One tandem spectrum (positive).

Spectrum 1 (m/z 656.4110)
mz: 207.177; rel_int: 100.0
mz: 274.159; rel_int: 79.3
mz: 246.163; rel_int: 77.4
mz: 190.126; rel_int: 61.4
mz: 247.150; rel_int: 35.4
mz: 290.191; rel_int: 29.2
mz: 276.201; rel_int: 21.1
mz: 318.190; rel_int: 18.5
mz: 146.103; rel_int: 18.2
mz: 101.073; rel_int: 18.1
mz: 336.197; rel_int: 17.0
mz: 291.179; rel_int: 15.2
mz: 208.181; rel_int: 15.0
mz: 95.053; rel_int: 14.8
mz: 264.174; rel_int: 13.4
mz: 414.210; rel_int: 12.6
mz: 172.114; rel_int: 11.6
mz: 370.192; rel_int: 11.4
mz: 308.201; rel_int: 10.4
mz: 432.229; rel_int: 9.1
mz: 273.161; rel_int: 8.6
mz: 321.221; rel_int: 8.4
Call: Low-mass fragments fit 172.114 C12H14N+. Elutes at 5.5 min.

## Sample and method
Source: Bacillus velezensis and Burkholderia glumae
Acquired on: Xevo G2 Q-Tof
Preparation in this study: Extracts from agar cultures analysed by LC-MS on a Xevo G2 Q-Tof, centroid data; three injections per sample.
Study design: Bacillus velezensis was grown alone and in co-culture with the pathogens Burkholderia glumae, Gaeumannomyces graminis and Rhizoctonia solani on LB or PDA. Extracts from monocultures, co-culture zones and interaction zones were compared with medium blanks to study metabolites produced during antagonism.
Setting: co-culture zone, pathogen side
Treatment: co-culture with B. glumae
Dataset: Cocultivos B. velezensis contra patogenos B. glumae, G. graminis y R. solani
Tags: coculture
